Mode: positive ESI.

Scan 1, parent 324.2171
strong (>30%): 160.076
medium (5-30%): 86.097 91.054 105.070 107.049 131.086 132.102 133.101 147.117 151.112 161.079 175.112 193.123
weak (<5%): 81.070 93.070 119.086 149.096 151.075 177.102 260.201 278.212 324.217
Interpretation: [M+H]+ of C18H29NO4; probably JA-L-Ile, CCC=CCC1C(=O)CCC1CC(=O)NC(C(=O)O)C(C)CC or a near isomer. Likely class: Carboxylic acids and derivatives. Eluted at 175 s.
Fragment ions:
- 324.217 = C18H30NO4+ precursor
- 193.123 = C12H17O2+
- 175.112 = C12H15O+
- 160.076 = C10H10NO+
- 151.112 = C10H15O+
- 147.117 = C11H15+
- 133.101 = C10H13+
- 132.102 = C6H14NO2+
- 131.086 = C10H11+
- 107.049 = C7H7O+
- 105.070 = C8H9+
- 91.054 = C7H7+
- 86.097 = C5H12N+
Chance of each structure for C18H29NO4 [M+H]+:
- JA-L-Ile, CCC=CCC1C(=O)CCC1CC(=O)NC(C(=O)O)C(C)CC 0.44
- CCC=CCC1C(=O)CCC1CC(=O)NC(CC(C)C)C(=O)O 0.19
- other 0.37

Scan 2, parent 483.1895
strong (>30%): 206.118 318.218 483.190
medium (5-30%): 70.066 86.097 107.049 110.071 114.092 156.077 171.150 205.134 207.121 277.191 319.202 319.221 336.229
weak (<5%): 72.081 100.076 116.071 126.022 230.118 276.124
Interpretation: [M+K]+ of C24H32N2O6; best candidate, uncertain: JBIR-94, COc1cc(CCC(=O)NCCCCNC(=O)CCc2ccc(O)c(OC)c2)ccc1O. Another ion of the same compound would help confirm this. Eluted at 177 s.
Fragment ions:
- 483.190 = C24H32KN2O6+ precursor
- 319.202 = C18H27N2O3+
- 277.191 = C16H25N2O2+
- 276.124 = C15H18NO4+
- 206.118 = C12H16NO2+
- 205.134 = C12H17N2O+
- 171.150 = C9H19N2O+
- 116.071 = C5H10NO2+
- 114.092 = C6H12NO+
- 107.049 = C7H7O+
- 100.076 = C5H10NO+
- 86.097 = C5H12N+
- 72.081 = C4H10N+
- 70.066 = C4H8N+

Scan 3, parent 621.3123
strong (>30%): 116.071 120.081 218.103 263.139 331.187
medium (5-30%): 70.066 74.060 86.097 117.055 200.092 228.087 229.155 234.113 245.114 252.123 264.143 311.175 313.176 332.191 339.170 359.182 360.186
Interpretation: Likely formula C30H44N4O10 ([M+H]+, ion C30H45N4O10+). Eluted at 177 s.
Fragment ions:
- 359.182 = C16H27N2O7+
- 339.170 = C20H23N2O3+
- 331.187 = C15H27N2O6+
- 313.176 = C15H25N2O5+
- 311.175 = C19H23N2O2+
- 263.139 = C14H19N2O3+
- 252.123 = C13H18NO4+
- 245.114 = C10H17N2O5+
- 234.113 = C13H16NO3+
- 229.155 = C11H21N2O3+
- 228.087 = C10H14NO5+
- 218.103 = C9H16NO5+
- 200.092 = C9H14NO4+
- 120.081 = C8H10N+
- 117.055 = C5H9O3+
- 116.071 = C5H10NO2+
- 86.097 = C5H12N+
- 74.060 = C3H8NO+
- 70.066 = C4H8N+

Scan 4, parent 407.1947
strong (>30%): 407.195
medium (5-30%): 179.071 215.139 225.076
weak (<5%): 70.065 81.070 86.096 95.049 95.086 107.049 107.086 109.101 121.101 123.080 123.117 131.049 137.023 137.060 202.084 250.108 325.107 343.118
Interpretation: Likely formula C22H28N2O4 ([M+Na]+, ion C22H28N2NaO4+). Another ion of the same compound would help confirm this. Eluted at 172 s.
Fragment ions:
- 407.195 = C22H28N2NaO4+ precursor
- 250.108 = C13H16NO4+
- 225.076 = C12H12NNaO2+•
- 215.139 = C10H19N2O3+
- 202.084 = C10H13NNaO2+
- 179.071 = C10H11O3+
- 137.060 = C8H9O2+
- 137.023 = C7H5O3+
- 131.049 = C9H7O+
- 123.117 = C9H15+
- 123.080 = C8H11O+
- 121.101 = C9H13+
- 109.101 = C8H13+
- 107.086 = C8H11+
- 107.049 = C7H7O+
- 95.086 = C7H11+
- 95.049 = C6H7O+
- 86.096 = C5H12N+
- 81.070 = C6H9+
- 70.065 = C4H8N+

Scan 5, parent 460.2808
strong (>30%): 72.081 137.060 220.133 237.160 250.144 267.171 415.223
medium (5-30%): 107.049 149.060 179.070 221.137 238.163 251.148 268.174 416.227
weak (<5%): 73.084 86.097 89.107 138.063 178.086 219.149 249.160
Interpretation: Ranked ion formulas (unconfirmed): C25H38N3O5+ (87% of fragment height). Top candidate: [M+H]+ of C25H37N3O5. If C25H38N3O5+: main product ions: 415.223 C23H31N2O5+, 267.171 C14H23N2O3+, 250.144 C14H20NO3+, 249.160 C14H21N2O2+, 237.160 C13H21N2O2+, 220.133 C13H18NO2+, 219.149 C13H19N2O+, 179.070 C10H11O3+, 149.060 C9H9O2+, 137.060 C8H9O2+, 107.049 C7H7O+, 86.097 C5H12N+, 72.081 C4H10N+. Losses from the precursor: C2H7N to 415.223. Eluted at 172 s.

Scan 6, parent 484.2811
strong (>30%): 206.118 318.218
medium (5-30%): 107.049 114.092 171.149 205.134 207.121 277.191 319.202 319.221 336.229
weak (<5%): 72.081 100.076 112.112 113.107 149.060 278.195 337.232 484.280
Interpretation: [M+H]+ of C27H37N3O5; best candidate, uncertain: CC(=O)NCCCCN(CCCNC(=O)CCc1ccc(O)cc1)C(=O)CCc1ccc(O)cc1. Likely class: Phenols. Eluted at 175 s.
Fragment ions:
- 484.280 = C27H38N3O5+ precursor
- 336.229 = C18H30N3O3+
- 319.202 = C18H27N2O3+
- 318.218 = C18H28N3O2+
- 277.191 = C16H25N2O2+
- 206.118 = C12H16NO2+
- 205.134 = C12H17N2O+
- 171.149 = C9H19N2O+
- 149.060 = C9H9O2+
- 114.092 = C6H12NO+
- 113.107 = C6H13N2+
- 107.049 = C7H7O+
Chance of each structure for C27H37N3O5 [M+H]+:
- CC(=O)NCCCCN(CCCNC(=O)CCc1ccc(O)cc1)C(=O)CCc1ccc(O)cc1 0.66
- other 0.34

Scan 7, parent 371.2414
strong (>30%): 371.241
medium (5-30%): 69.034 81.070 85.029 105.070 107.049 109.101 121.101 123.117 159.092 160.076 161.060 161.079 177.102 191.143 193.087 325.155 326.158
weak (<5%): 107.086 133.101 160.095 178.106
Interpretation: Composition C18H36NaO6+; not identified further. Another ion of the same compound would help confirm this. Eluted at 179 s.

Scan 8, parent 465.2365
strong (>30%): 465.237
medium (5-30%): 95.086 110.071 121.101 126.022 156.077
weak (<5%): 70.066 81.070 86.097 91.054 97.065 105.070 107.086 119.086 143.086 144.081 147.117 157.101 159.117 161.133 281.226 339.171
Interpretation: Likely formula C25H34N2O5 ([M+Na]+, ion C25H34N2NaO5+). Another ion of the same compound would help confirm this. Eluted at 173 s.
Fragment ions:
- 465.237 = C25H34N2NaO5+ precursor
- 281.226 = C21H29+
- 161.133 = C12H17+
- 159.117 = C12H15+
- 157.101 = C12H13+
- 147.117 = C11H15+
- 144.081 = C10H10N+
- 143.086 = C11H11+
- 121.101 = C9H13+
- 119.086 = C9H11+
- 107.086 = C8H11+
- 105.070 = C8H9+
- 97.065 = C6H9O+
- 95.086 = C7H11+
- 91.054 = C7H7+
- 86.097 = C5H12N+
- 81.070 = C6H9+
- 70.066 = C4H8N+

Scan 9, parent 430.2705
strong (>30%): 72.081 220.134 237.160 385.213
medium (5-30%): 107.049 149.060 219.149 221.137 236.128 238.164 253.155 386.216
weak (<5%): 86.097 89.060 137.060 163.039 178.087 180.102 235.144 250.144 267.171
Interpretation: Ranked ion formulas (unconfirmed): C24H36N3O4+ (90% of fragment height). Top candidate: [M+H]+ of C24H35N3O4. If C24H36N3O4+: assigned ions: 385.213 C22H29N2O4+, 267.171 C14H23N2O3+, 253.155 C13H21N2O3+, 237.160 C13H21N2O2+, 236.128 C13H18NO3+, 235.144 C13H19N2O2+, 220.134 C13H18NO2+, 219.149 C13H19N2O+, 149.060 C9H9O2+, 137.060 C8H9O2+, 107.049 C7H7O+, 72.081 C4H10N+. Losses from the precursor: C2H7N to 385.213. Eluted at 172 s.

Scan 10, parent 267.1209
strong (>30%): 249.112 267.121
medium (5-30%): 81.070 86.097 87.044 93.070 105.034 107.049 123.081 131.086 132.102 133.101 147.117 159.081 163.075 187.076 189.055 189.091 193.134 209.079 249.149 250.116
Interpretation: Low-mass fragments fit 132.102 C6H14NO2+, 131.086 C10H11+, 123.081 C8H11O+, 107.049 C7H7O+, 93.070 C7H9+, 87.044 C4H7O2+, 86.097 C5H12N+, 81.070 C6H9+. Eluted at 180 s.

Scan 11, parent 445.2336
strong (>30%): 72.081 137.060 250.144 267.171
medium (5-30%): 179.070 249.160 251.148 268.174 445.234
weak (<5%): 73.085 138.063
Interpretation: [M+H]+ of C24H32N2O6; best candidate, uncertain: JBIR-94, COc1cc(CCC(=O)NCCCCNC(=O)CCc2ccc(O)c(OC)c2)ccc1O. Likely class: Phenols. Eluted at 176 s.
Fragment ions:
- 445.234 = C24H33N2O6+ precursor
- 267.171 = C14H23N2O3+
- 250.144 = C14H20NO3+
- 249.160 = C14H21N2O2+
- 179.070 = C10H11O3+
- 137.060 = C8H9O2+
- 72.081 = C4H10N+
Chance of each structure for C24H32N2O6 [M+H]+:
- JBIR-94, COc1cc(CCC(=O)NCCCCNC(=O)CCc2ccc(O)c(OC)c2)ccc1O 0.70
- other 0.30

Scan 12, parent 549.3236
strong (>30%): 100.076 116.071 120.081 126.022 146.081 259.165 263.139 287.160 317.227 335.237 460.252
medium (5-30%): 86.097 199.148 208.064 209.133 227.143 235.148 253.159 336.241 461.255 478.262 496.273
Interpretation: Low-mass fragments fit 146.081 C6H12NO3+, 120.081 C8H10N+, 116.071 C5H10NO2+, 100.076 C5H10NO+, 86.097 C5H12N+. Eluted at 171 s.

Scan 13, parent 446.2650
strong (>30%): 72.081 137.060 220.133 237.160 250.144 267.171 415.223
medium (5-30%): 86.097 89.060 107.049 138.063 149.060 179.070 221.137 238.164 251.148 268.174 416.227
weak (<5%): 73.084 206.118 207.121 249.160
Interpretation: Best ion formula, uncertain: C24H36N3O5+. A better scan would help confirm this. Eluted at 173 s.
Fragment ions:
- 415.223 = C23H31N2O5+ (loss of CH5N)
- 267.171 = C14H23N2O3+
- 250.144 = C14H20NO3+
- 249.160 = C14H21N2O2+
- 237.160 = C13H21N2O2+
- 220.133 = C13H18NO2+
- 179.070 = C10H11O3+
- 149.060 = C9H9O2+
- 137.060 = C8H9O2+
- 107.049 = C7H7O+
- 86.097 = C5H12N+
- 72.081 = C4H10N+

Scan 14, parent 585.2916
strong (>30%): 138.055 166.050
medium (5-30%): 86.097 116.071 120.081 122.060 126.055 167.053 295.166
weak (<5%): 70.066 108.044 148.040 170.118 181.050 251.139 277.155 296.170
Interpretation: Best ion formula, uncertain: C30H41N4O8+. Another ion of the same compound would help confirm this. Eluted at 174 s.
Fragment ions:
- 295.166 = C15H23N2O4+
- 166.050 = C8H8NO3+
- 138.055 = C7H8NO2+
- 126.055 = C6H8NO2+
- 122.060 = C7H8NO+
- 120.081 = C8H10N+
- 116.071 = C5H10NO2+
- 108.044 = C6H6NO+
- 86.097 = C5H12N+
- 70.066 = C4H8N+

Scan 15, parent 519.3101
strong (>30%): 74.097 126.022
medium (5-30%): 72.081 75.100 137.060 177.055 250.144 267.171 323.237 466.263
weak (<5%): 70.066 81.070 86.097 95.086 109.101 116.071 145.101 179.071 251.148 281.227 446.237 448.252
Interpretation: Likely formula C25H43NO7S ([M+NH4]+, ion C25H47N2O7S+). Eluted at 174 s.
Fragment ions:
- 466.263 = C25H40NO5S+ (loss of 2 H2O + NH3)
- 267.171 = C14H23N2O3+
- 250.144 = C14H20NO3+
- 177.055 = C10H9O3+
- 137.060 = C8H9O2+
- 126.022 = C2H8NO3S+
- 116.071 = C5H10NO2+
- 86.097 = C5H12N+
- 74.097 = C4H12N+
- 72.081 = C4H10N+
Chance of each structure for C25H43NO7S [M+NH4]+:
- CC(CC(=O)NCCS(=O)(=O)O)C1CCC2C3C(O)C(O)C4CC(O)CCC4(C)C3CCC12C (in silico) 0.12
- CC(CC(=O)NCCS(=O)(=O)O)C1CCC2C3C(O)CC4CC(O)CCC4(C)C3CC(O)C12C 0.05
- other 0.83

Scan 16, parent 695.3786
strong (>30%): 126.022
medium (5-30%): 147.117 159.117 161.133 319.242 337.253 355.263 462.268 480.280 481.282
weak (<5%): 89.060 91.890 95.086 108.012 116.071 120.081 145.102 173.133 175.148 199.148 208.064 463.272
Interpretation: Likely formula C32H55NO12S ([M+NH4]+, ion C32H59N2O12S+). Likely class: Steroids and steroid derivatives. Eluted at 178 s.
Fragment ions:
- 481.282 = C26H41O8+
- 480.280 = C22H42NO10+
- 355.263 = C24H35O2+
- 175.148 = C13H19+
- 173.133 = C13H17+
- 161.133 = C12H17+
- 159.117 = C12H15+
- 147.117 = C11H15+
- 126.022 = C2H8NO3S+
- 120.081 = C8H10N+
- 116.071 = C5H10NO2+

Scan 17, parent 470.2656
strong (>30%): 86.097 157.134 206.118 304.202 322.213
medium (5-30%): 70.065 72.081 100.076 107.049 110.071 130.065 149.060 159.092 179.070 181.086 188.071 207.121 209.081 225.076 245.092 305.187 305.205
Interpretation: Best ion formula, uncertain: C26H36N3O5+. Eluted at 173 s.
Fragment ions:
- 322.213 = C17H28N3O3+
- 305.187 = C17H25N2O3+
- 304.202 = C17H26N3O2+
- 245.092 = C13H13N2O3+
- 225.076 = C11H13O5+
- 209.081 = C11H13O4+
- 206.118 = C12H16NO2+
- 188.071 = C11H10NO2+
- 181.086 = C10H13O3+
- 179.070 = C10H11O3+
- 159.092 = C10H11N2+
- 157.134 = C8H17N2O+
- 149.060 = C9H9O2+
- 130.065 = C9H8N+
- 110.071 = C5H8N3+
- 107.049 = C7H7O+
- 100.076 = C5H10NO+
- 86.097 = C5H12N+
- 72.081 = C4H10N+
- 70.065 = C4H8N+
Chance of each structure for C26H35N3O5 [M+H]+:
- O=CNCCCCN(CCCNC(=O)CCc1ccc(O)cc1)C(=O)CCc1ccc(O)cc1 (in silico) 0.13
- other 0.87

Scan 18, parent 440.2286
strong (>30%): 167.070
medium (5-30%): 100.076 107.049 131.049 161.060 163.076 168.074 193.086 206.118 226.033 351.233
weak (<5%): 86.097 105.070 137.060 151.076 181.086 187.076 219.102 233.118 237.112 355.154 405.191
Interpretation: [M+NH4]+ of C22H30O8; best candidate, uncertain: 5,5'-Dimethoxysecoisolariciresinol, COc1cc(CC(CO)C(CO)Cc2cc(OC)c(O)c(OC)c2)cc(OC)c1O. Likely class: Dibenzylbutane lignans. Eluted at 172 s.
Fragment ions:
- 237.112 = C13H17O4+
- 233.118 = C14H17O3+
- 206.118 = C12H16NO2+
- 193.086 = C11H13O3+
- 181.086 = C10H13O3+
- 167.070 = C9H11O3+
- 163.076 = C10H11O2+
- 161.060 = C10H9O2+
- 151.076 = C9H11O2+
- 137.060 = C8H9O2+
- 131.049 = C9H7O+
- 107.049 = C7H7O+
Chance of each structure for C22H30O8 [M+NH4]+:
- 5,5'-Dimethoxysecoisolariciresinol, COc1cc(CC(CO)C(CO)Cc2cc(OC)c(O)c(OC)c2)cc(OC)c1O 0.50
- other 0.50

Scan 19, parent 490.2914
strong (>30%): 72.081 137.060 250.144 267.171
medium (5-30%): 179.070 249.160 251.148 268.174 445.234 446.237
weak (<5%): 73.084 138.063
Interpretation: Best ion formula, uncertain: C26H40N3O6+. Eluted at 176 s.
Fragment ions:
- 445.234 = C24H33N2O6+ (loss of C2H7N)
- 267.171 = C14H23N2O3+
- 250.144 = C14H20NO3+
- 249.160 = C14H21N2O2+
- 179.070 = C10H11O3+
- 137.060 = C8H9O2+
- 72.081 = C4H10N+

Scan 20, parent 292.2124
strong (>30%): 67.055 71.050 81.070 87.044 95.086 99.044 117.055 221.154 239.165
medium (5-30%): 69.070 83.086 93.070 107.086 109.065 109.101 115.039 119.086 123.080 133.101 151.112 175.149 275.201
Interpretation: A weak lead: FA 14:1;O3, C14H26O5, [M+NH4]+. Eluted at 179 s.
Fragment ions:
- 239.165 = C14H23O3+ (loss of 2 H2O + NH3)
- 221.154 = C14H21O2+ (loss of H9NO3)
- 175.149 = C13H19+
- 151.112 = C10H15O+
- 133.101 = C10H13+
- 123.080 = C8H11O+
- 119.086 = C9H11+
- 117.055 = C5H9O3+
- 115.039 = C5H7O3+
- 109.101 = C8H13+
- 109.065 = C7H9O+
- 107.086 = C8H11+
- 99.044 = C5H7O2+
- 95.086 = C7H11+
- 93.070 = C7H9+
- 87.044 = C4H7O2+
- 83.086 = C6H11+
- 81.070 = C6H9+
- 71.050 = C4H7O+
- 69.070 = C5H9+
- 67.055 = C5H7+

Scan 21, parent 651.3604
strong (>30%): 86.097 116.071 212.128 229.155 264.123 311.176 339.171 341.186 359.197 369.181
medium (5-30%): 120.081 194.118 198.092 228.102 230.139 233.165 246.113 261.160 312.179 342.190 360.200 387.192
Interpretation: Best ion formula, uncertain: C32H51N4O10+. Eluted at 176 s.
Fragment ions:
- 387.192 = C21H27N2O5+
- 369.181 = C21H25N2O4+
- 359.197 = C20H27N2O4+
- 341.186 = C20H25N2O3+
- 339.171 = C20H23N2O3+
- 311.176 = C19H23N2O2+
- 264.123 = C14H18NO4+
- 261.160 = C15H21N2O2+
- 246.113 = C14H16NO3+
- 233.165 = C14H21N2O+
- 230.139 = C11H20NO4+
- 229.155 = C11H21N2O3+
- 228.102 = C14H14NO2+
- 212.128 = C11H18NO3+
- 198.092 = C13H12NO+
- 194.118 = C11H16NO2+
- 120.081 = C8H10N+
- 116.071 = C5H10NO2+
- 86.097 = C5H12N+

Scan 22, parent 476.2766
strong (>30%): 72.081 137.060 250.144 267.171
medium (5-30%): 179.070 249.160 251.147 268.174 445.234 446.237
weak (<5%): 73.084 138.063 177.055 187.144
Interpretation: Best ion formula, uncertain: C25H38N3O6+. A better scan would help confirm this. Eluted at 175 s.
Fragment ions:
- 445.234 = C24H33N2O6+ (loss of CH5N)
- 267.171 = C14H23N2O3+
- 250.144 = C14H20NO3+
- 249.160 = C14H21N2O2+
- 179.070 = C10H11O3+
- 137.060 = C8H9O2+
- 72.081 = C4H10N+

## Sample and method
Organism: Mus musculus
Mass spectrometer: Q Exactive
This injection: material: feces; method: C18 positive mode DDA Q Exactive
Project: Maternal Infant Mouse Antibiotics
Repository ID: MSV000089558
